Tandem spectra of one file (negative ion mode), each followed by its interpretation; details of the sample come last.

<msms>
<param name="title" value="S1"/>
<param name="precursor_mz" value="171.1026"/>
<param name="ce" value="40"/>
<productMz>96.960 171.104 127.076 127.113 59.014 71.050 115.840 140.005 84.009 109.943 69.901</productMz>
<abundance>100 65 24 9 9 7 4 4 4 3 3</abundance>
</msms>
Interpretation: Tentative composition C9H15O3-. The spectrum may be mixed. tR 336 s.

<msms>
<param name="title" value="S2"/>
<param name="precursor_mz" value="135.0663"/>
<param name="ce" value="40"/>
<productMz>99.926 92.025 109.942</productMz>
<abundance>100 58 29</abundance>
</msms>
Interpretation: Tentative composition C5H11O4-. The spectrum may be mixed. tR 337 s.

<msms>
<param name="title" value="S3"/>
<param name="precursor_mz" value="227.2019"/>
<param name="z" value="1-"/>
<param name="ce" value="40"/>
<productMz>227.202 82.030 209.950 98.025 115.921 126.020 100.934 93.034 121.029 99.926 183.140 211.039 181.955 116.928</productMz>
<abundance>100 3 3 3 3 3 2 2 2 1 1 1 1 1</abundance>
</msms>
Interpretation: Likely formula C14H28O2 ([M-H]-, ion C14H27O2-). tR 337 s.

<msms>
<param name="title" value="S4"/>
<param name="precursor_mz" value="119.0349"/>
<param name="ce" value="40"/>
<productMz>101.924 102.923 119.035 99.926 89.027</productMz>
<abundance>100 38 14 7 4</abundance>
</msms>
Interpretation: Likely inorganic or metal-containing ion. Confidence 0.80. The spectrum may be mixed. tR 337 s.

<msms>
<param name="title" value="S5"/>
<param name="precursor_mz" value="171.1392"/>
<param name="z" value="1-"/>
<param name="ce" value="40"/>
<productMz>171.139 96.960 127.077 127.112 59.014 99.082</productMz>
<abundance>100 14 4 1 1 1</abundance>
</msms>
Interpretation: Likely formula C10H20O2 ([M-H]-, ion C10H19O2-). tR 337 s.

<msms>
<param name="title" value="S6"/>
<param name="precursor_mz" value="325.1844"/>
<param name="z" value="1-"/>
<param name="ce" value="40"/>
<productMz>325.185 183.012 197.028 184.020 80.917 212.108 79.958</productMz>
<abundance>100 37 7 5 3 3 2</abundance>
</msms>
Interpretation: [M-H]- of C18H30O3S; a weak lead is 4-dodecan-6-ylbenzenesulfonic acid, CCCCCCC(CCCCC)c1ccc(S(=O)(=O)O)cc1 or something close to it. Likely class: Benzene and substituted derivatives. Confidence 0.52. tR 338 s.
Candidates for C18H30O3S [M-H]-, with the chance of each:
30% 4-dodecan-3-ylbenzenesulfonic acid, CCCCCCCCCC(CC)c1ccc(S(=O)(=O)O)cc1
9% 4-dodecan-2-ylbenzenesulfonic acid, CCCCCCCCCCC(C)c1ccc(S(=O)(=O)O)cc1
3% 4-dodecan-6-ylbenzenesulfonic acid, CCCCCCC(CCCCC)c1ccc(S(=O)(=O)O)cc1
3% 4-(4,6,8-trimethylnonan-3-yl)benzenesulfonic acid, CCC(c1ccc(S(=O)(=O)O)cc1)C(C)CC(C)CC(C)C
55% none of these
Peaks:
325.185 C18H29O3S- (precursor)
197.028 C9H9O3S- (C9H20 lost)
184.020 C8H8O3S-•
183.012 C8H7O3S- (C10H22 lost)

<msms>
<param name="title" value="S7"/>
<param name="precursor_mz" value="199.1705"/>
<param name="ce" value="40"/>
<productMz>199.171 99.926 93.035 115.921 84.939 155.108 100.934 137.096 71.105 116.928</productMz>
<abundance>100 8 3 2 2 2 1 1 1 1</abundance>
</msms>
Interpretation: Composition C12H23O2-; not identified further. tR 338 s.

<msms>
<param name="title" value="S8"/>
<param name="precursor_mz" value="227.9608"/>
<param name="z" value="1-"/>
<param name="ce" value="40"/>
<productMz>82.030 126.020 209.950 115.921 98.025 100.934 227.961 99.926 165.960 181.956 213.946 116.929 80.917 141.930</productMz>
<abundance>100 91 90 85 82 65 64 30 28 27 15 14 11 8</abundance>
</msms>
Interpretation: Likely inorganic or metal-containing ion. Confidence 0.80. tR 338 s.

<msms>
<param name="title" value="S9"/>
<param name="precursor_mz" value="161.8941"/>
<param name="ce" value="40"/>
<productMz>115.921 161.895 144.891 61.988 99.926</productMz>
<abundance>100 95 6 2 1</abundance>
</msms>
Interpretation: Likely inorganic or metal-containing ion. Confidence 0.80. The spectrum may be mixed. tR 339 s.

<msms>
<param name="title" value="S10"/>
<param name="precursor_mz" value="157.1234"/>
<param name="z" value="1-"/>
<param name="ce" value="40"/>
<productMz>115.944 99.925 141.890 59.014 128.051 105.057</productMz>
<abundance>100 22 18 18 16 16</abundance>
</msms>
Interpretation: Composition C9H17O2-; not identified further. This scan alone may not settle the call. Much of the strong signal is not assigned to this ion. tR 339 s.

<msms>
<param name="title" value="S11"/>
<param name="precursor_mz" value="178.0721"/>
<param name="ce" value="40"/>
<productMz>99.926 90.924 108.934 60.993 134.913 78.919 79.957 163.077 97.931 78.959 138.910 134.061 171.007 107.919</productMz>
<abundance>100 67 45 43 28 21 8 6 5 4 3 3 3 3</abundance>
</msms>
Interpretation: Tentative composition C6H12NO5-. Much of the strong signal is not assigned to this ion. tR 339 s.

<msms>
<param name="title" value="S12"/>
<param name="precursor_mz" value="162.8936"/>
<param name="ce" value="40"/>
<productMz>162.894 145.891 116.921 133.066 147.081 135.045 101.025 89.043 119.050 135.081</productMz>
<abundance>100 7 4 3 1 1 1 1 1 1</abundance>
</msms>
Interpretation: No confident match or formula. The spectrum may be mixed. tR 339 s.

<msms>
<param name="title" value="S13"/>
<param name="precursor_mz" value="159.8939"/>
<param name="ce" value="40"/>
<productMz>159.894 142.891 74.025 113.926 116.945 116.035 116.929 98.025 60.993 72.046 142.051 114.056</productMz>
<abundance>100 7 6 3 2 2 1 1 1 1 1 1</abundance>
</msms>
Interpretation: Unassigned. tR 339 s.

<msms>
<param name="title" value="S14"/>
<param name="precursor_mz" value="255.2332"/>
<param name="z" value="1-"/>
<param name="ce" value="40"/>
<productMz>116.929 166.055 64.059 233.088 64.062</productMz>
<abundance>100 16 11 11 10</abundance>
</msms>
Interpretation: Tentative composition C16H31O2-. Much of the strong signal is not assigned to this ion. tR 339 s.

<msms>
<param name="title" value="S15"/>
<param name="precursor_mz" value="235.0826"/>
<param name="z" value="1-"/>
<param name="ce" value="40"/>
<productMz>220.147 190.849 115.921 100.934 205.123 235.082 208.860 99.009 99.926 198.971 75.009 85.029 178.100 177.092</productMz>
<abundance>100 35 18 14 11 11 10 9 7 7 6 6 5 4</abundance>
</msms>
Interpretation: Composition C9H15O7-; not identified further. This scan alone may not settle the call. Much of the strong signal is not assigned to this ion. The spectrum may be mixed. tR 340 s.

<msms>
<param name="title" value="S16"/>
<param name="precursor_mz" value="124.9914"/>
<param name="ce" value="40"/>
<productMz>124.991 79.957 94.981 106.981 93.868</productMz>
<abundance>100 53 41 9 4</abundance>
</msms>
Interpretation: Likely Isethionic acid, O=S(=O)(O)CCO (C2H6O4S, [M-H]-). Likely class: Organic sulfonic acids and derivatives. Confidence 0.88. tR 340 s.
Candidates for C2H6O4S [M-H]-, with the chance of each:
88% Isethionic acid, O=S(=O)(O)CCO
12% none of these
Peaks:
124.991 C2H5O4S- (precursor)
106.981 C2H3O3S- (H2O lost)
94.981 CH3O3S- (CH2O lost)

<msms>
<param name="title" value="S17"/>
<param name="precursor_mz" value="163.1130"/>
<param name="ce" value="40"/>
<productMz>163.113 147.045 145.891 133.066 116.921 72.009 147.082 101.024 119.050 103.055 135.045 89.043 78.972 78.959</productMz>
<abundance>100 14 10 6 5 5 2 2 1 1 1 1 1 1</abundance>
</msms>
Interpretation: Likely formula C11H16O ([M-H]-, ion C11H15O-). The spectrum may be mixed. tR 340 s.

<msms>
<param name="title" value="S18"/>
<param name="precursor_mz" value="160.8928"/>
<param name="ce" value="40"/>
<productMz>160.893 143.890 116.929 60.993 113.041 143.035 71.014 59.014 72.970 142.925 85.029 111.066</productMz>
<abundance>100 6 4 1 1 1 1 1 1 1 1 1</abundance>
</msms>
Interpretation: Unknown. tR 340 s.

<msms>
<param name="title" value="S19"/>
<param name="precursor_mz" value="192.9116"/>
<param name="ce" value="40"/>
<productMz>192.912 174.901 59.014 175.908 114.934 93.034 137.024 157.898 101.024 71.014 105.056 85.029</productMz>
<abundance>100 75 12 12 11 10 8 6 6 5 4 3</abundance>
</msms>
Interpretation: Likely inorganic or metal-containing ion. Confidence 0.80. tR 341 s.

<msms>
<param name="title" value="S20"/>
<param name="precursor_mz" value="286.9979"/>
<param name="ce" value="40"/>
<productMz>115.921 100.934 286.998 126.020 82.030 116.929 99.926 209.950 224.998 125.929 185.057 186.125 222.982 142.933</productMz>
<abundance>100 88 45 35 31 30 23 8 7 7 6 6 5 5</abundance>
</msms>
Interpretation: Unknown. tR 341 s.

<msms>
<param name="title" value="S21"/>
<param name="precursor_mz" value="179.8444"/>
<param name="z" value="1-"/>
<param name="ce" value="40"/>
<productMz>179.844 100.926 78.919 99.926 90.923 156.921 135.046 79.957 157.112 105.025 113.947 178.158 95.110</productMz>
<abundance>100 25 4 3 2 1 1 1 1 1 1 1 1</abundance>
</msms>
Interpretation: Likely inorganic or metal-containing ion. Confidence 0.80. tR 341 s.

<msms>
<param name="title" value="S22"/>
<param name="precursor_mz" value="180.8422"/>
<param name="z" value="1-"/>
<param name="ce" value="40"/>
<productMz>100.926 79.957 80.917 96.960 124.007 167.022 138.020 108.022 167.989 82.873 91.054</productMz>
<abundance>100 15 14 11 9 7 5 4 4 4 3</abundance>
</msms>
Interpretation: Likely inorganic or metal-containing ion. Confidence 0.80. tR 341 s.

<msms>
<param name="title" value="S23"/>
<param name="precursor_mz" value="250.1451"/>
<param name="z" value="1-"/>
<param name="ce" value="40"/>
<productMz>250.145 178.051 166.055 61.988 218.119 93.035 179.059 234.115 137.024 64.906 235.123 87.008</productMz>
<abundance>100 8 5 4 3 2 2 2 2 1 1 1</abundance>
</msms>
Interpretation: Tentative composition C14H20NO3-. Confidence 0.83. tR 341 s.
Peaks:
250.145 C14H20NO3- (precursor)
218.119 C13H16NO2- (CH4O lost)
179.059 C9H9NO3-•
178.051 C9H8NO3- (C5H12 lost)
137.024 C7H5O3- (C7H15N lost)
93.035 C6H5O- (C8H15NO2 lost)
87.008 C3H3O3- (C11H17N lost)

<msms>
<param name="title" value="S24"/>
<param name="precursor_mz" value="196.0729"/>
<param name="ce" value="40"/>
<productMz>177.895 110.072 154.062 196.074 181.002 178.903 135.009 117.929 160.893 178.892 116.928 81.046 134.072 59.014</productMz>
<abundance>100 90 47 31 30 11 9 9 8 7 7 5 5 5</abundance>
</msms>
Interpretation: Composition C8H10N3O3-; not identified further. The spectrum may be mixed. tR 342 s.

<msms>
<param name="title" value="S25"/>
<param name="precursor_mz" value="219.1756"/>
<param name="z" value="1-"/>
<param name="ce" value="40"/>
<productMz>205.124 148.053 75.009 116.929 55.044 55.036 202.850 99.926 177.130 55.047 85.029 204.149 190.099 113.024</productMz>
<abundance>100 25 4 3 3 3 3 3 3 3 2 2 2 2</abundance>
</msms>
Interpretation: Tentative composition C15H23O-. Much of the strong signal is not assigned to this ion. tR 342 s.

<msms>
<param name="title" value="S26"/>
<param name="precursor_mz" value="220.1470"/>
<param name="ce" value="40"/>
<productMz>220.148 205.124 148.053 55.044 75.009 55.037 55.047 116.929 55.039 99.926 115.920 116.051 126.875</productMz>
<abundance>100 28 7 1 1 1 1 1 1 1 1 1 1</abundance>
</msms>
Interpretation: Ranked ion formulas (unconfirmed): C10H23NO2P-, score 0.08. tR 342 s.

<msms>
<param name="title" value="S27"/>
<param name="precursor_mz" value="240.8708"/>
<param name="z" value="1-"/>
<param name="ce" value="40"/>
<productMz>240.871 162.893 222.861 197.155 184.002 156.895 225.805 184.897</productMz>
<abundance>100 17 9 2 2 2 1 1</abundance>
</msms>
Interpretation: Likely inorganic or metal-containing ion. Confidence 0.80. The spectrum may be mixed. tR 342 s.

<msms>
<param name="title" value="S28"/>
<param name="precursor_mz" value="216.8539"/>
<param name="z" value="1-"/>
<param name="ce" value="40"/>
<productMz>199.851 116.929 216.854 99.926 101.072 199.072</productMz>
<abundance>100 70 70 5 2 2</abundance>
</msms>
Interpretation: Likely inorganic or metal-containing ion. Confidence 0.80. tR 343 s.

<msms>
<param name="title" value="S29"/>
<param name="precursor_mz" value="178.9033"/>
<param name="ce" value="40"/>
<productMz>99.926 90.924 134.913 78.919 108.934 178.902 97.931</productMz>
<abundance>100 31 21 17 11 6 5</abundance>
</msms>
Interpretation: Likely inorganic or metal-containing ion. Confidence 0.80. The spectrum may be mixed. tR 343 s.

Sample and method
Instrument: Thermo Q Exactive HF-X Orbitrap
Method: negative ion data-dependent MS/MS
Run type: pooled QC
Run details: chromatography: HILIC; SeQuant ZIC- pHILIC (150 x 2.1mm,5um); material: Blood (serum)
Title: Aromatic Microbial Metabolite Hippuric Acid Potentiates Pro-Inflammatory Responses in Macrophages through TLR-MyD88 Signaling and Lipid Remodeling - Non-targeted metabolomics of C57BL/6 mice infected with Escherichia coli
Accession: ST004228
